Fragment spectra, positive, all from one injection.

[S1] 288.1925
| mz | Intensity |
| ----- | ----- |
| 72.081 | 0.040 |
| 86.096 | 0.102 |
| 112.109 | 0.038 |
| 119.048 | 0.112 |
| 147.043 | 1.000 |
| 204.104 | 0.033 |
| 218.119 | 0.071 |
Best ion formula, uncertain: C13H26N3O4+. A better scan would help confirm this. It comes off at 0.6 min.
Peak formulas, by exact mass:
- 86.096: C5H12N+
- 119.048: C8H7O+
- 147.043: C9H7O2+

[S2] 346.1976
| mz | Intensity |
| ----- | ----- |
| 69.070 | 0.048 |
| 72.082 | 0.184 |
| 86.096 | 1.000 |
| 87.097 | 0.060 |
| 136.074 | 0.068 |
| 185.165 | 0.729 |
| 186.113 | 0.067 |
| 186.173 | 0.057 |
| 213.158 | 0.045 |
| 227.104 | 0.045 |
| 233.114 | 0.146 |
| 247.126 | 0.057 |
C15H28N3O6+; most likely C15H27N3O6 as [M+H]+. No structure assigned. Likely class: Polypeptides. It comes off at 0.7 min.
Peak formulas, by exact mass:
- 69.070: C5H9+
- 86.096: C5H12N+
- 185.165: C10H21N2O+
Ranked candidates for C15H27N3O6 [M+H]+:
- Leu-Val-Asp, CC(C)CC(N)C(=O)NC(C(=O)NC(CC(=O)O)C(=O)O)C(C)C (0.30)
- Ile-Val-Asp, CCC(C)C(N)C(=O)NC(C(=O)NC(CC(=O)O)C(=O)O)C(C)C (0.10)
- other (0.60)

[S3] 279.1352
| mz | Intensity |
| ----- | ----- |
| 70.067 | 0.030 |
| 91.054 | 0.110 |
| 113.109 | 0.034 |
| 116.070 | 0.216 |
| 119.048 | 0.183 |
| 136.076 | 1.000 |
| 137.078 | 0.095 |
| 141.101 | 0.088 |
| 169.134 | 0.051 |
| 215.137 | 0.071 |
[M+H]+ of C14H18N2O4; probably tyrosyl-proline, NC(Cc1ccc(O)cc1)C(=O)N1CCCC1C(=O)O or a near isomer. Likely class: Carboxylic acids and derivatives. It comes off at 0.8 min.
Peak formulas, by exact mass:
- 91.054: C7H7+
- 116.070: C5H10NO2+
- 119.048: C8H7O+
- 136.076: C8H10NO+
- 141.101: C7H13N2O+
Ranked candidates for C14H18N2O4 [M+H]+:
- tyrosyl-proline, NC(Cc1ccc(O)cc1)C(=O)N1CCCC1C(=O)O (0.76)
- other (0.24)

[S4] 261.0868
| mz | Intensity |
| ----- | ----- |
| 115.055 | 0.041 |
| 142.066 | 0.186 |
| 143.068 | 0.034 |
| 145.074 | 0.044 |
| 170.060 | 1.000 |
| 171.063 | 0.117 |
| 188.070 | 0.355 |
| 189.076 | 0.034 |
[M+H]+ of C13H12N2O4; best candidate, uncertain: O=C(O)C1Cc2c([nH]c3ccccc23)C(C(=O)O)N1. It comes off at 1.5 min.
Peak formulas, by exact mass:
- 115.055: C9H7+
- 142.066: C10H8N+
- 170.060: C11H8NO+
- 188.070: C11H10NO2+
Ranked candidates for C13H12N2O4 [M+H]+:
- O=C(O)C1Cc2c([nH]c3ccccc23)C(C(=O)O)N1 (0.59)
- other (0.41)

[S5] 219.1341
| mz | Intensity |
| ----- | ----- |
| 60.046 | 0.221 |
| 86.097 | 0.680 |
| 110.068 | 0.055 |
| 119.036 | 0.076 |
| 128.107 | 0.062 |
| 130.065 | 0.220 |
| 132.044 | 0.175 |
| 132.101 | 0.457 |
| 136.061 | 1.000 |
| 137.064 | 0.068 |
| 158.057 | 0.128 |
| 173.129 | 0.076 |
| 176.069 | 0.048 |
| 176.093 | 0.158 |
Composition C9H19N2O4+; not identified further. It comes off at 0.6 min.

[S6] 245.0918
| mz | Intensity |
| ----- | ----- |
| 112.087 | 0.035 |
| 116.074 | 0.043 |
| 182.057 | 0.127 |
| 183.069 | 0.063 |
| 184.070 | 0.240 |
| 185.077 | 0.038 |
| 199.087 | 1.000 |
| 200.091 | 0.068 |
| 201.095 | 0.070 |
C13H13N2O3+; most likely C13H12N2O3 as [M+H]+. No structure assigned. It comes off at 0.9 min.
Peak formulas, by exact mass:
- 199.087: C12H11N2O+

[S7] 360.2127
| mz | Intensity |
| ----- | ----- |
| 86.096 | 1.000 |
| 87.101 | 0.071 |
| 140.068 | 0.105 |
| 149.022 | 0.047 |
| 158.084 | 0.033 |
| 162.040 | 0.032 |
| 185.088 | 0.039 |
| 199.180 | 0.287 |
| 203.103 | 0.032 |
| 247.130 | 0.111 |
C16H30N3O6+; most likely C16H29N3O6 as [M+H]+. No structure assigned. It comes off at 1.2 min.
Peak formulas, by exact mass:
- 86.096: C5H12N+
- 199.180: C11H23N2O+
- 247.130: C13H17N3O2+•
Ranked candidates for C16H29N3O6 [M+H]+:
- Ile-Ile-Asp, CCC(C)C(N)C(=O)NC(C(=O)NC(CC(=O)O)C(=O)O)C(C)CC (0.11)
- Ile-Leu-Asp, CCC(C)C(N)C(=O)NC(CC(C)C)C(=O)NC(CC(=O)O)C(=O)O (0.09)
- Leu-Ile-Asp, CCC(C)C(NC(=O)C(N)CC(C)C)C(=O)NC(CC(=O)O)C(=O)O (0.08)
- Leu-Leu-Asp, CC(C)CC(N)C(=O)NC(CC(C)C)C(=O)NC(CC(=O)O)C(=O)O (0.06)
- other (0.66)

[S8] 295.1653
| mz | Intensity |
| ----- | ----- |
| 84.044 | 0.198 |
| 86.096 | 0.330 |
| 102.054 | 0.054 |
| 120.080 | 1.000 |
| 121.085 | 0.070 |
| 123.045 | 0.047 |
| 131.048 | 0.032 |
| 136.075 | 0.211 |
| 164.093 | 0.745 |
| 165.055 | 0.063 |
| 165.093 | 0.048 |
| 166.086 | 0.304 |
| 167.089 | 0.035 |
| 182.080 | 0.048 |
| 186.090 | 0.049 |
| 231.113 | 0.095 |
C15H23N2O4+; most likely C15H22N2O4 as [M+H]+. No structure assigned. Likely class: Carboxylic acids and derivatives. It comes off at 1.1 min.
Peak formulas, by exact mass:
- 84.044: C4H6NO+
- 86.096: C5H12N+
- 102.054: C4H8NO2+
- 120.080: C8H10N+
- 136.075: C8H10NO+
- 165.055: C9H9O3+
- 166.086: C9H12NO2+
- 182.080: C9H12NO3+
- 231.113: C13H15N2O2+
Ranked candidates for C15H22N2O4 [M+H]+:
- 2-(6-aminohexanoylamino)-3-(4-hydroxyphenyl)propanoic acid, NCCCCCC(=O)NC(Cc1ccc(O)cc1)C(=O)O (0.14)
- H-Leu-Tyr-OH, CC(C)CC(N)C(=O)NC(Cc1ccc(O)cc1)C(=O)O (0.13)
- Ile-Tyr, CCC(C)C(N)C(=O)NC(Cc1ccc(O)cc1)C(=O)O (0.04)
- other (0.69)

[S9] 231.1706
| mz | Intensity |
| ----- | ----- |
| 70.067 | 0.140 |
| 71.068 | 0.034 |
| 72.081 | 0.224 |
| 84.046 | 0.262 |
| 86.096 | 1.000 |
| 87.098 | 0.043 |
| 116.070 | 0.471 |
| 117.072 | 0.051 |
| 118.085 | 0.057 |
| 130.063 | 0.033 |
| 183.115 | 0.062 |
Tentatively H-Ile-Val-OH, CCC(C)C(N)C(=O)NC(C(=O)O)C(C)C or a related isomer (C11H22N2O3, [M+H]+). Likely class: Carboxylic acids and derivatives. It comes off at 1.0 min.
Peak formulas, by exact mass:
- 72.081: C4H10N+
- 86.096: C5H12N+
- 116.070: C5H10NO2+
- 118.085: C5H12NO2+
Ranked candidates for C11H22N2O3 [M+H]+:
- H-Ile-Val-OH, CCC(C)C(N)C(=O)NC(C(=O)O)C(C)C (0.11)
- Leucylvaline, CC(C)CC(N)C(=O)NC(C(=O)O)C(C)C (0.09)
- other (0.80)

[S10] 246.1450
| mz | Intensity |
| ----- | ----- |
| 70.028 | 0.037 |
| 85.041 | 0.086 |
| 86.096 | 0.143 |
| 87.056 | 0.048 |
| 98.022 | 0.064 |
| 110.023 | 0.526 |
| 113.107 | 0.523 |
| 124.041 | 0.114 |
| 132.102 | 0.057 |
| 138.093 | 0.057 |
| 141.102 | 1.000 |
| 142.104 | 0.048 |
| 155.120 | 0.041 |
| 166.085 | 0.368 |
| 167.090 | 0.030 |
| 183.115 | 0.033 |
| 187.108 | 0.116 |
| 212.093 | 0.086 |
Tentatively Asn-Leu, CC(C)CC(NC(=O)C(N)CC(N)=O)C(=O)O or a related isomer (C10H19N3O4, [M+H]+). Likely class: Carboxylic acids and derivatives. It comes off at 0.6 min.
Peak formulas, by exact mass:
- 86.096: C5H12N+
- 98.022: C4H4NO2+
- 110.023: C5H4NO2+
- 113.107: C6H13N2+
- 132.102: C6H14NO2+
- 141.102: C7H13N2O+
- 166.085: C9H12NO2+
- 187.108: C8H15N2O3+
Ranked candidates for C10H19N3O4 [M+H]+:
- Asn-Leu, CC(C)CC(NC(=O)C(N)CC(N)=O)C(=O)O (0.65)
- Asparaginyl-Isoleucine, CCC(C)C(NC(=O)C(N)CC(N)=O)C(=O)O (0.04)
- other (0.31)

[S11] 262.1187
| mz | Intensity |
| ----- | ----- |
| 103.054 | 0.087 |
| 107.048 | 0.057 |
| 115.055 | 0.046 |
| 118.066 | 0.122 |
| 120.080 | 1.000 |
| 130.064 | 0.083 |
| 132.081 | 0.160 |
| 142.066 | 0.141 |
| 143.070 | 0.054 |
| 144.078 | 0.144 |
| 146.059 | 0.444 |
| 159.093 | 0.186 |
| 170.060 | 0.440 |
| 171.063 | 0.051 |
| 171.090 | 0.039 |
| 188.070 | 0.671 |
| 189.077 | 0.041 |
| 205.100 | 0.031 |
[M+H]+ of C13H15N3O3; probably Glycyl-tryptophan, NCC(=O)NC(Cc1c[nH]c2ccccc12)C(=O)O or a near isomer. Likely class: Carboxylic acids and derivatives. It comes off at 1.7 min.
Peak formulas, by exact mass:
- 103.054: C8H7+
- 115.055: C9H7+
- 120.080: C8H10N+
- 130.064: C9H8N+
- 132.081: C9H10N+
- 142.066: C10H8N+
- 146.059: C9H8NO+
- 170.060: C11H8NO+
- 188.070: C11H10NO2+
Ranked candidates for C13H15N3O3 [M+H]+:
- Glycyl-tryptophan, NCC(=O)NC(Cc1c[nH]c2ccccc12)C(=O)O (0.71)
- other (0.29)

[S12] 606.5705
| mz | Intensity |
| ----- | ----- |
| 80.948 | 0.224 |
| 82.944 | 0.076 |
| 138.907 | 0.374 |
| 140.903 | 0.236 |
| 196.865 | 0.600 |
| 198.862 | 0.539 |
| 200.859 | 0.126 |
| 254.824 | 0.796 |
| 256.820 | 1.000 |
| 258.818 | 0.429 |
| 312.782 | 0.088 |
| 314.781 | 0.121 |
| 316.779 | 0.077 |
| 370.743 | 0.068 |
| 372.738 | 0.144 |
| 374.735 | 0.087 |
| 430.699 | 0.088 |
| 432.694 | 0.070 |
Reads as inorganic or metal-containing ion. It comes off at 0.3 min.

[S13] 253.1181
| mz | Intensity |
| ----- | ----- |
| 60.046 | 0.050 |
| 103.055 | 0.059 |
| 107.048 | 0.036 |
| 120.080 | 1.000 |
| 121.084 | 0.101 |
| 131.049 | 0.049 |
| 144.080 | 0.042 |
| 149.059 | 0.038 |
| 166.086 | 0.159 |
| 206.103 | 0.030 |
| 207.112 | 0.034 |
Tentatively Ser-phe, NC(CO)C(=O)NC(Cc1ccccc1)C(=O)O or a related isomer (C12H16N2O4, [M+H]+). Likely class: Carboxylic acids and derivatives. It comes off at 0.9 min.
Peak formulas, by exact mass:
- 103.055: C8H7+
- 120.080: C8H10N+
- 131.049: C9H7O+
- 144.080: C10H10N+
- 166.086: C9H12NO2+
Ranked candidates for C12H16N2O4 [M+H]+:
- Ser-phe, NC(CO)C(=O)NC(Cc1ccccc1)C(=O)O (0.68)
- other (0.32)

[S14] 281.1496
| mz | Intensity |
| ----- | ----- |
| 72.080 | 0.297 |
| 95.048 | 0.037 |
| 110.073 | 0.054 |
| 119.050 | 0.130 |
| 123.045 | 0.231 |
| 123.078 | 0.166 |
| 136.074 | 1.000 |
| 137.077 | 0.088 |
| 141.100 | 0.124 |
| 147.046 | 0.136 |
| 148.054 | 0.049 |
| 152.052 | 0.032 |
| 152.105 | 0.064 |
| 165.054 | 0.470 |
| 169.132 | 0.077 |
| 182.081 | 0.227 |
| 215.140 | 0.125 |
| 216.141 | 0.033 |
Tentatively Tyrosyl-Valine, CC(C)C(NC(=O)C(N)Cc1ccc(O)cc1)C(=O)O or a related isomer (C14H20N2O4, [M+H]+). Likely class: Carboxylic acids and derivatives. A better scan would help confirm this. It comes off at 0.7 min.
Peak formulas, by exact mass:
- 72.080: C4H10N+
- 123.045: C7H7O2+
- 136.074: C8H10NO+
- 165.054: C9H9O3+
- 169.132: C9H17N2O+
- 182.081: C9H12NO3+
Ranked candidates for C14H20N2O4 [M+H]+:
- Tyrosyl-Valine, CC(C)C(NC(=O)C(N)Cc1ccc(O)cc1)C(=O)O (0.56)
- other (0.44)

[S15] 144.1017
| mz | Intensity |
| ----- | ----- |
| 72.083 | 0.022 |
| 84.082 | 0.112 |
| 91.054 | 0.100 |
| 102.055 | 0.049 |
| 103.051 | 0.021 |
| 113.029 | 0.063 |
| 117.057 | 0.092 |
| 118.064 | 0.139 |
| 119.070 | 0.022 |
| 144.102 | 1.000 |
Best ion formula, uncertain: C7H14NO2+. It comes off at 0.5 min.

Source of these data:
Source given for the study: food metagenome
MS platform: maXis
Run details: method: C18 RP-UHPLC, Bruker maXis Impact Q-TOF, positive mode LC-MS/MS; material: food and beverage; extract: ethanol
Dataset: Global Foodomics dataset 3500
Keywords: food
MassIVE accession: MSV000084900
